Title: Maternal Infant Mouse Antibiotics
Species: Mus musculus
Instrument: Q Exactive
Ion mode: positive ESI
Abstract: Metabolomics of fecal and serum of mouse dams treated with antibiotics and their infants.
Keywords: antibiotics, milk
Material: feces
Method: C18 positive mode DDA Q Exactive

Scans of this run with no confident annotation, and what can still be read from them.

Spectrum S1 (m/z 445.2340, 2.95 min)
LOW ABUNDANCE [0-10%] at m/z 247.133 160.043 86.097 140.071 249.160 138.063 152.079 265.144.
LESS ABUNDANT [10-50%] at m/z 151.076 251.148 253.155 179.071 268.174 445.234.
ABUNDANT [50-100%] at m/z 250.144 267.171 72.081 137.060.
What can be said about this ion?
Tentatively JBIR-94, COc1cc(CCC(=O)NCCCCNC(=O)CCc2ccc(O)c(OC)c2)ccc1O or a related isomer (C24H32N2O6, [M+H]+). Confidence 0.50.
Ranked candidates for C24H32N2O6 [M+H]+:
  JBIR-94, COc1cc(CCC(=O)NCCCCNC(=O)CCc2ccc(O)c(OC)c2)ccc1O 0.21
  COc1ccc(CCC(=O)NCCCCNC(=O)CCc2ccc(OC)c(O)c2)cc1O (in silico) 0.04
  not listed 0.75
Peak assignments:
  445.234 precursor
  267.171 C14H23N2O3+
  253.155 C13H21N2O3+
  250.144 C14H20NO3+
  249.160 C14H21N2O2+
  247.133 C15H19O3+
  179.071 C10H11O3+
  151.076 C9H11O2+
  140.071 C7H10NO2+
  137.060 C8H9O2+
  86.097 C5H12N+
  72.081 C4H10N+

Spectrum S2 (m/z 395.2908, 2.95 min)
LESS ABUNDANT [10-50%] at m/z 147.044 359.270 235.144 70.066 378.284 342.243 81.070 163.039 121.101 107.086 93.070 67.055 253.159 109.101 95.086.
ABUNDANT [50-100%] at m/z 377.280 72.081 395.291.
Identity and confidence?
Ion C22H39N2O4+, likely [M+H]+ of C22H38N2O4; structure open. Confidence 0.81.
Peak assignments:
  395.291 precursor
  377.280 C22H37N2O3+
  359.270 C22H35N2O2+
  342.243 C22H32NO2+
  235.144 C13H19N2O2+
  163.039 C9H7O3+
  147.044 C9H7O2+
  121.101 C9H13+
  109.101 C8H13+
  107.086 C8H11+
  95.086 C7H11+
  93.070 C7H9+
  81.070 C6H9+
  72.081 C4H10N+
  70.066 C4H8N+
  67.055 C5H7+

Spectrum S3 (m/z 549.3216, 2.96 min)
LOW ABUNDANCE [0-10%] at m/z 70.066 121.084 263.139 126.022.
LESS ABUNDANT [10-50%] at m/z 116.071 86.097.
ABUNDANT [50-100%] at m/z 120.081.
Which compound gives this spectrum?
Tentative composition C26H49N2O8S+. This ion alone may not settle the call. Confidence 0.80.
Peak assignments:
  263.139 C14H19N2O3+
  126.022 C2H8NO3S+
  120.081 C8H10N+
  116.071 C5H10NO2+
  86.097 C5H12N+
  70.066 C4H8N+

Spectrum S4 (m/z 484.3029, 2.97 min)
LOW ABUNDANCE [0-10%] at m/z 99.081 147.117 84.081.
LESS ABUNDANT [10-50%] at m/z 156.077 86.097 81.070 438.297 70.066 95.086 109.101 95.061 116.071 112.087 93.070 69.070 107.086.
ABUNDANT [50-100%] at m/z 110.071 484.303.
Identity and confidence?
Tentative composition C24H42N3O7+. A better scan would help confirm this. Confidence 0.85.
Peak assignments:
  484.303 precursor
  438.297 C23H40N3O5+
  156.077 C6H10N3O2+
  147.117 C11H15+
  116.071 C5H10NO2+
  112.087 C5H10N3+
  110.071 C5H8N3+
  109.101 C8H13+
  107.086 C8H11+
  99.081 C6H11O+
  95.086 C7H11+
  95.061 C5H7N2+
  93.070 C7H9+
  86.097 C5H12N+
  84.081 C5H10N+
  81.070 C6H9+
  70.066 C4H8N+
  69.070 C5H9+

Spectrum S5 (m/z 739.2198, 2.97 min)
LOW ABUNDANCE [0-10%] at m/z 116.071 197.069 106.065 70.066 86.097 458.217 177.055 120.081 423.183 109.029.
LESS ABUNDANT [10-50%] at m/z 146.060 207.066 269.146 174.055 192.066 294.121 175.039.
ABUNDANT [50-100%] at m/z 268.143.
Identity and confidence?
Ion C32H40N6NaO9S2+, likely [M+Na]+ of C32H40N6O9S2; structure open. Likely class: Carboxylic acids and derivatives. This ion alone may not settle the call. Confidence 0.87.
Peak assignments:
  268.143 C14H19N3NaO+
  197.069 C10H10N2NaO+
  192.066 C10H10NO3+
  174.055 C10H8NO2+
  146.060 C9H8NO+
  120.081 C8H10N+
  116.071 C5H10NO2+
  109.029 C6H5O2+
  106.065 C7H8N+
  86.097 C5H12N+
  70.066 C4H8N+

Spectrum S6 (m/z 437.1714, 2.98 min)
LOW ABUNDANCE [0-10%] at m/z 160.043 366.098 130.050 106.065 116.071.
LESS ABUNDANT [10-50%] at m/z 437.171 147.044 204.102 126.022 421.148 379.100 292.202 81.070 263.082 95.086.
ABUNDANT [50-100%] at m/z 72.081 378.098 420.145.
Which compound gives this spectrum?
Tentative composition C24H25N2O6+. The call may need more than this one scan. Confidence 0.61.
Peak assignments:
  437.171 precursor
  420.145 C24H22NO6+
  378.098 C21H16NO6+
  366.098 C20H16NO6+
  263.082 C16H11N2O2+
  204.102 C12H14NO2+
  147.044 C9H7O2+
  130.050 C5H8NO3+
  116.071 C5H10NO2+
  106.065 C7H8N+
  95.086 C7H11+
  81.070 C6H9+
  72.081 C4H10N+

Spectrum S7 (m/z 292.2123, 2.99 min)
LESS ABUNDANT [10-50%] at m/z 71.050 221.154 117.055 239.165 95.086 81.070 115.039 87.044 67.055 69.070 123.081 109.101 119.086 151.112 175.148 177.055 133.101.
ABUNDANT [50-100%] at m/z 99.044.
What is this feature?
A weak lead: FA 14:1;O3, C14H26O5, [M+NH4]+. Confidence 0.70.
Peak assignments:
  239.165 C14H23O3+
  221.154 C14H21O2+
  175.148 C13H19+
  151.112 C10H15O+
  133.101 C10H13+
  123.081 C8H11O+
  119.086 C9H11+
  117.055 C5H9O3+
  115.039 C5H7O3+
  109.101 C8H13+
  99.044 C5H7O2+
  95.086 C7H11+
  87.044 C4H7O2+
  81.070 C6H9+
  71.050 C4H7O+
  69.070 C5H9+
  67.055 C5H7+

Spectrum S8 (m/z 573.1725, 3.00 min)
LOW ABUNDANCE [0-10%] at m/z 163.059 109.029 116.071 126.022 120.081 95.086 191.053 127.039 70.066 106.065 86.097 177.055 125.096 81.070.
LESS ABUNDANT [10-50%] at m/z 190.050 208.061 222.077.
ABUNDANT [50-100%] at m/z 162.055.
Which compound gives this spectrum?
Fragments with one fitting formula: 109.029 C6H5O2+. Tentative formulas, best first: C27H29N2O12+ 0.27.

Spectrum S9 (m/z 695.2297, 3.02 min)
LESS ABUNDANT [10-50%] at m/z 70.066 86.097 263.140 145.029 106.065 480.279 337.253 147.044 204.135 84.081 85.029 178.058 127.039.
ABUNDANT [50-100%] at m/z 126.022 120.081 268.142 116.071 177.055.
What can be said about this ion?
Tentatively CC1(C)SC(CNC(=O)C(NC(=O)C(NC(=O)C(N)c2ccccc2)C2NC(C(=O)O)C(C)(C)S2)c2ccccc2)NC1C(=O)O or a related isomer (C31H40N6O7S2, [M+Na]+). Likely class: Carboxylic acids and derivatives. This ion alone may not settle the call. Confidence 0.56.
Peak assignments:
  268.142 C14H19N3NaO+
  263.140 C14H19N2O3+
  204.135 C8H18N3O3+
  127.039 C6H7O3+
  126.022 C2H8NO3S+
  120.081 C8H10N+
  116.071 C5H10NO2+
  106.065 C7H8N+
  86.097 C5H12N+
  85.029 C4H5O2+
  84.081 C5H10N+
  70.066 C4H8N+

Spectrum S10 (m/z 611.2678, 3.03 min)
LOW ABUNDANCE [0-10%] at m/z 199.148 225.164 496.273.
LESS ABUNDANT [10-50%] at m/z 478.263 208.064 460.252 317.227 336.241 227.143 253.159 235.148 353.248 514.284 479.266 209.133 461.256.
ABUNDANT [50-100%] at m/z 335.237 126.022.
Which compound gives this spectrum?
Ion C26H47N2O10S2+, likely [M+NH4]+ of C26H43NO10S2; structure open. Confidence 0.83.
Peak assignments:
  514.284 C26H44NO7S+
  227.143 C16H19O+
  225.164 C17H21+
  208.064 C7H14NO4S+
  199.148 C15H19+
  126.022 C2H8NO3S+

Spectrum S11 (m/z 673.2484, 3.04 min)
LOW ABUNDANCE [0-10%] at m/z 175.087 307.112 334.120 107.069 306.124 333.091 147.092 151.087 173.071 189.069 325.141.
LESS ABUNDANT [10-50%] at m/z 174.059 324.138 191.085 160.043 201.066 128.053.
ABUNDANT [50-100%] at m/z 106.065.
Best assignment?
Tentatively CC1(C)SC(CNC(=O)C(NC(=O)C(NC(=O)C(N)c2ccccc2)C2NC(C(=O)O)C(C)(C)S2)c2ccccc2)NC1C(=O)O or a related isomer (C31H40N6O7S2, [M+H]+). Likely class: Carboxylic acids and derivatives. Confidence 0.52.
Ranked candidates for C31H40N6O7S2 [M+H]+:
  CC1(C)SC(CNC(=O)C(NC(=O)C(NC(=O)C(N)c2ccccc2)C2NC(C(=O)O)C(C)(C)S2)c2ccccc2)NC1C(=O)O 0.41
  not listed 0.59
Peak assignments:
  175.087 C10H11N2O+
  174.059 C7H12NO2S+
  173.071 C10H9N2O+
  160.043 C6H10NO2S+
  151.087 C8H11N2O+
  147.092 C9H11N2+
  128.053 C6H10NS+
  106.065 C7H8N+

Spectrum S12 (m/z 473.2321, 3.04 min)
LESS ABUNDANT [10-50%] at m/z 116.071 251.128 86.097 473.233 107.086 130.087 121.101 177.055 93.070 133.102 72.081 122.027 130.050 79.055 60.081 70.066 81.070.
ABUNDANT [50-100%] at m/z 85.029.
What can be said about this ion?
Tentative composition C22H37N2O7S+. A better scan would help confirm this. Confidence 0.76.
Peak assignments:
  473.233 precursor
  251.128 C14H19O4+
  177.055 C10H9O3+
  133.102 C10H13+
  130.087 C6H12NO2+
  130.050 C5H8NO3+
  122.027 C3H8NO2S+
  121.101 C9H13+
  116.071 C5H10NO2+
  107.086 C8H11+
  93.070 C7H9+
  86.097 C5H12N+
  85.029 C4H5O2+
  81.070 C6H9+
  79.055 C6H7+
  72.081 C4H10N+
  70.066 C4H8N+
  60.081 C3H10N+

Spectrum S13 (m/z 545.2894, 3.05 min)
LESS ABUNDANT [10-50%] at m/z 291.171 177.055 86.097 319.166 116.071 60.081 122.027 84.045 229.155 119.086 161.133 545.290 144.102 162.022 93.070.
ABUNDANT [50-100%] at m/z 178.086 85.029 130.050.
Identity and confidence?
Fragments with one fitting formula: 161.133 C12H17+, 144.102 C7H14NO2+, 130.050 C5H8NO3+, 119.086 C9H11+, 116.071 C5H10NO2+, 93.070 C7H9+, 86.097 C5H12N+, 85.029 C4H5O2+, 84.045 C4H6NO+, 60.081 C3H10N+. Often a marker: 86.097 (leucine or isoleucine immonium), 85.029 (the acylcarnitine marker), 84.045 (glutamate or glutamine fragment); isomers are possible. Tentative formulas, best first: C26H45N2O8S+ 0.19.

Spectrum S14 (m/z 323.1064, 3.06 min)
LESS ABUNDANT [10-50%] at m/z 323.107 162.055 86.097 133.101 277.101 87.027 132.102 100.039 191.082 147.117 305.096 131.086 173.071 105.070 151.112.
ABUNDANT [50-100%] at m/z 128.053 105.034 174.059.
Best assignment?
Neutral losses: H2O to 305.096, CH2O2 to 277.101. Tentative formulas, best first: C15H19N2O4S+ 0.94. If right, neutral C15H18N2O4S, [M+H]+. Under C15H19N2O4S+: assigned ions: 305.096 C15H17N2O3S+, 277.101 C14H17N2O2S+, 191.082 C10H11N2O2+, 174.059 C7H12NO2S+, 173.071 C10H9N2O+, 162.055 C9H8NO2+, 151.112 C10H15O+, 147.117 C11H15+, 133.101 C10H13+, 132.102 C6H14NO2+, 131.086 C10H11+, 128.053 C6H10NS+, 105.070 C8H9+, 105.034 C7H5O+, 100.039 C4H6NO2+, 87.027 C4H7S+, 86.097 C5H12N+.

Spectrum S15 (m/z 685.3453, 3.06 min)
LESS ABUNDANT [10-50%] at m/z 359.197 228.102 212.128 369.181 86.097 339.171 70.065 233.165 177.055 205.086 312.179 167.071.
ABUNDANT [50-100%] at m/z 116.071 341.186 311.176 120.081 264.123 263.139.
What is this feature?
Tentative composition C35H49N4O10+. Confidence 0.52.
Peak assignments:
  369.181 C21H25N2O4+
  359.197 C20H27N2O4+
  341.186 C20H25N2O3+
  339.171 C20H23N2O3+
  311.176 C19H23N2O2+
  264.123 C14H18NO4+
  263.139 C14H19N2O3+
  233.165 C14H21N2O+
  228.102 C14H14NO2+
  212.128 C11H18NO3+
  205.086 C12H13O3+
  177.055 C10H9O3+
  167.071 C9H11O3+
  120.081 C8H10N+
  116.071 C5H10NO2+
  86.097 C5H12N+
  70.065 C4H8N+

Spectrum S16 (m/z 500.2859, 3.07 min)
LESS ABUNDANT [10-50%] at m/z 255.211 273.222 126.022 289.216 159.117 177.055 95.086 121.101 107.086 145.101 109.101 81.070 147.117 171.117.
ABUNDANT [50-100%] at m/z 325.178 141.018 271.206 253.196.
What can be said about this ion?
Tentative composition C25H42NO9+. The call may need more than this one scan. Confidence 0.58.
Ranked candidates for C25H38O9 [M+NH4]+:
  11-beta-hydroxyandrosterone-3-glucuronide, CC12CC(O)C3C(CCC4CC(OC5OC(C(=O)O)C(O)C(O)C5O)CCC43C)C1CCC2=O 0.15
  CC12CC(O)C3C(CCC4CC(OC(=O)C(O)C(O)C(O)C(O)C=O)CCC43C)C1CCC2=O 0.03
  not listed 0.82
Peak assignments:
  289.216 C19H29O2+
  273.222 C19H29O+
  271.206 C19H27O+
  255.211 C19H27+
  253.196 C19H25+
  177.055 C10H9O3+
  171.117 C13H15+
  159.117 C12H15+
  147.117 C11H15+
  145.101 C11H13+
  141.018 C6H5O4+
  121.101 C9H13+
  109.101 C8H13+
  107.086 C8H11+
  95.086 C7H11+
  81.070 C6H9+

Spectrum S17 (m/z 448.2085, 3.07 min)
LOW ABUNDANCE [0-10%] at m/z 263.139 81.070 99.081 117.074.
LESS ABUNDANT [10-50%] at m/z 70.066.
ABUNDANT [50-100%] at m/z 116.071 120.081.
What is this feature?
Ion C22H30N3O7+, likely [M+H]+ of C22H29N3O7; structure open. Confidence 0.89.
Peak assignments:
  120.081 C8H10N+
  116.071 C5H10NO2+
  70.066 C4H8N+

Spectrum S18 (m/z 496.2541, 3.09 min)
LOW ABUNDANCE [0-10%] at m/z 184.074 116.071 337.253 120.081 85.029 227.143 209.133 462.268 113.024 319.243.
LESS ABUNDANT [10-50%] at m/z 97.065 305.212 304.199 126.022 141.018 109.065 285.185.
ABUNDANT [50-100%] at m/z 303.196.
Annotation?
Tentative composition C25H38NO9+. This ion alone may not settle the call. Confidence 0.62.
Peak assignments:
  337.253 C24H33O+
  305.212 C19H29O3+
  303.196 C19H27O3+
  285.185 C19H25O2+
  227.143 C16H19O+
  209.133 C16H17+
  141.018 C6H5O4+
  113.024 C5H5O3+
  109.065 C7H9O+
  97.065 C6H9O+
  85.029 C4H5O2+

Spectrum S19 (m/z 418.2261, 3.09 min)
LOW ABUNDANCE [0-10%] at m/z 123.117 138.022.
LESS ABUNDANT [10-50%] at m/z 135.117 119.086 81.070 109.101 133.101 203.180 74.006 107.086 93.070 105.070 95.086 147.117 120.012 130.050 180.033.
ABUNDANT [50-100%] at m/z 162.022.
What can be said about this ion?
Ion C20H36NO6S+, likely [M+H]+ of C20H35NO6S; structure open. Confidence 0.89.
Ranked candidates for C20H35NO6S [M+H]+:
  CC(=O)NC(CS(=O)CC=C(C)CCC=C(C)CCC(O)C(C)(C)O)C(=O)O (in silico) 0.15
  not listed 0.85
Peak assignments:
  203.180 C15H23+
  180.033 C5H10NO4S+
  162.022 C5H8NO3S+
  147.117 C11H15+
  138.022 C3H8NO3S+
  135.117 C10H15+
  133.101 C10H13+
  130.050 C5H8NO3+
  123.117 C9H15+
  120.012 C3H6NO2S+
  119.086 C9H11+
  109.101 C8H13+
  107.086 C8H11+
  105.070 C8H9+
  95.086 C7H11+
  93.070 C7H9+
  81.070 C6H9+
  74.006 C2H4NS+

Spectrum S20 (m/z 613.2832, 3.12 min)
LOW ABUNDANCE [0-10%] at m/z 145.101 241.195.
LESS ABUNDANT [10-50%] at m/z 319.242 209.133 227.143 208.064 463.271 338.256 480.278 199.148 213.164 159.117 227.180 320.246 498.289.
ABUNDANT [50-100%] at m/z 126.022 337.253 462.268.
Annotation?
Tentatively 3-Sulfocholyltaurine, CC(CCC(=O)NCCS(=O)(=O)O)C1CCC2C3C(O)CC4CC(OS(=O)(=O)O)CCC4(C)C3CC(O)C12C or a related isomer (C26H45NO10S2, [M+NH4]+). Confidence 0.52.
Ranked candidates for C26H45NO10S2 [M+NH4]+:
  3-Sulfocholyltaurine, CC(CCC(=O)NCCS(=O)(=O)O)C1CCC2C3C(O)CC4CC(OS(=O)(=O)O)CCC4(C)C3CC(O)C12C 0.36
  CC(CCC(=O)NCCS(=O)(=O)O)C1CCC2C3C(OS(=O)(=O)O)CC4CC(O)CCC4(C)C3CC(O)C12C 0.10
  not listed 0.54
Peak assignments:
  241.195 C18H25+
  227.180 C17H23+
  227.143 C16H19O+
  213.164 C16H21+
  208.064 C7H14NO4S+
  199.148 C15H19+
  159.117 C12H15+
  145.101 C11H13+
  126.022 C2H8NO3S+

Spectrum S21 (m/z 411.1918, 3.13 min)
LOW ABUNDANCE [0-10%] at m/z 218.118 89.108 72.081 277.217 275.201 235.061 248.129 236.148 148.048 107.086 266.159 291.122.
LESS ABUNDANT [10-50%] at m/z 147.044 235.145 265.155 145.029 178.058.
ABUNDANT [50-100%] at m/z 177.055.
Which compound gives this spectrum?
[M+H]+ of C23H26N2O5, probably COc1cc(C=CC(=O)NCCCCNC(=O)C=Cc2ccc(O)cc2)ccc1O. Likely class: Cinnamic acids and derivatives. Confidence 0.71.
Ranked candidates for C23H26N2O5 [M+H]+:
  COc1cc(C=CC(=O)NCCCCNC(=O)C=Cc2ccc(O)cc2)ccc1O 0.71
  Coumaroyl feruloylputrescine, COc1cc(C=CC(=O)N(CCCCN)C(=O)C=Cc2ccc(O)cc2)ccc1O 0.04
  not listed 0.25
Peak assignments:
  265.155 C14H21N2O3+
  248.129 C14H18NO3+ from *CCCCNC(=O)C=Cc1ccc(O)c(OC)c1
  235.145 C13H19N2O2+ from *NCCCCNC(=O)C=Cc1ccc(O)cc1
  235.061 C12H11O5+
  218.118 C13H16NO2+ from *CCCCNC(=O)C=Cc1ccc(O)cc1
  177.055 C10H9O3+ feruloyl acylium
  147.044 C9H7O2+ coumaroyl acylium
  145.029 C9H5O2+
  107.086 C8H11+
  89.108 C4H13N2+
  72.081 C4H10N+

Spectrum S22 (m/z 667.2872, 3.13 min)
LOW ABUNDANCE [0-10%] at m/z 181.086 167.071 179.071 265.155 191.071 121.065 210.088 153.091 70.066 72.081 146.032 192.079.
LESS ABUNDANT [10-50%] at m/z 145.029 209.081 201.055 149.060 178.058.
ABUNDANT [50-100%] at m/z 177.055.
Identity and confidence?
Tentative composition C35H43N2O11+. Confidence 0.75.
Peak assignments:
  265.155 C14H21N2O3+
  209.081 C11H13O4+
  201.055 C12H9O3+
  181.086 C10H13O3+
  179.071 C10H11O3+
  177.055 C10H9O3+
  167.071 C9H11O3+
  149.060 C9H9O2+
  145.029 C9H5O2+

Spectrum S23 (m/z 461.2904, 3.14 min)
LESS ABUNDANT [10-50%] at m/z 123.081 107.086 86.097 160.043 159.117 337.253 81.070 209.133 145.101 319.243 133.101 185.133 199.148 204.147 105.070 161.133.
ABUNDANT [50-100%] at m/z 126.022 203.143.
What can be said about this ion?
Fragments with one fitting formula: 161.133 C12H17+, 159.117 C12H15+, 145.101 C11H13+, 133.101 C10H13+, 123.081 C8H11O+, 107.086 C8H11+, 105.070 C8H9+, 86.097 C5H12N+, 81.070 C6H9+. Often a marker: 86.097 (leucine or isoleucine immonium); isomers are possible.

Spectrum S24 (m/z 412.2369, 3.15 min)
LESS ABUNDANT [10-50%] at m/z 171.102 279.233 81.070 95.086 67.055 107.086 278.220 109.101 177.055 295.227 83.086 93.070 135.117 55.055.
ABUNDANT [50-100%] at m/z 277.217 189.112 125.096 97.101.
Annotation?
Tentative composition C18H38NO7S+. A better scan would help confirm this. Confidence 0.71.
Peak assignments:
  189.112 C9H17O4+
  177.055 C10H9O3+
  171.102 C9H15O3+
  135.117 C10H15+
  125.096 C8H13O+
  109.101 C8H13+
  107.086 C8H11+
  97.101 C7H13+
  95.086 C7H11+
  93.070 C7H9+
  83.086 C6H11+
  81.070 C6H9+
  67.055 C5H7+
  55.055 C4H7+

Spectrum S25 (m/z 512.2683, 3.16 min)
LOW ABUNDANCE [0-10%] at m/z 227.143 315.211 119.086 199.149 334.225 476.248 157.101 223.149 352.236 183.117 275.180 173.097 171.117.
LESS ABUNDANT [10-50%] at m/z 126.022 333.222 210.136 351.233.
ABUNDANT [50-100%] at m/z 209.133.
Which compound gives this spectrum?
Ion C26H42NO7S+, likely [M+H]+ of C26H41NO7S; structure open. Likely class: Steroids and steroid derivatives. Confidence 0.77.
Ranked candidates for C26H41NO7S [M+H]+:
  CC(CCC(=O)NCCS(=O)(=O)O)C1CCC2C3C(O)CC4=CC(=O)CCC4(C)C3CC(O)C12C (in silico) 0.11
  not listed 0.89
Peak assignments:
  476.248 C26H38NO5S+
  351.233 C24H31O2+
  333.222 C24H29O+
  315.211 C24H27+
  227.143 C16H19O+
  209.133 C16H17+
  199.149 C15H19+
  126.022 C2H8NO3S+
  119.086 C9H11+
